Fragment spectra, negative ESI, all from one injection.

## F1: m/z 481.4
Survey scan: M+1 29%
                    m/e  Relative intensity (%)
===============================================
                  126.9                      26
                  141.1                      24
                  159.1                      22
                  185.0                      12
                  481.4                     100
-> Best ion formula, uncertain: C28H49O6-. This scan alone may not settle the call. Eluted at 8.5 min.

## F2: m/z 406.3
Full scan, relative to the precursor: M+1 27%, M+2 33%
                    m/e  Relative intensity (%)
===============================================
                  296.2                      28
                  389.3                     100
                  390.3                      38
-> Best ion formula, uncertain: C22H45ClNO3-. Another ion of the same compound would help confirm this. Eluted at 8.1 min.

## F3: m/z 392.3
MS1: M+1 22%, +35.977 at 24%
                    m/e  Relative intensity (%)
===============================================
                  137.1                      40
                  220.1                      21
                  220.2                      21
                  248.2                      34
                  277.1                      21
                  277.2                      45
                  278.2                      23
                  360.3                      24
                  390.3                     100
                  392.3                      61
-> Best ion formula, uncertain: C22H43NNaO3-. Another ion of the same compound would help confirm this. Eluted at 8.1 min.

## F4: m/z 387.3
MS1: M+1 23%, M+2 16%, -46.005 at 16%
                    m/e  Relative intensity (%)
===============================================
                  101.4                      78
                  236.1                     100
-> Ion formula C21H39O6-; adduct and structure open. Another ion of the same compound would help confirm this. Eluted at 8.6 min.

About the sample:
Sample origin: Asparagopsis taxiformis
Mass spectrometer: Bruker timsTOF
This injection: sampling year: 2022; material: gametophyte thalli; time: Spring; temp: 18
Project: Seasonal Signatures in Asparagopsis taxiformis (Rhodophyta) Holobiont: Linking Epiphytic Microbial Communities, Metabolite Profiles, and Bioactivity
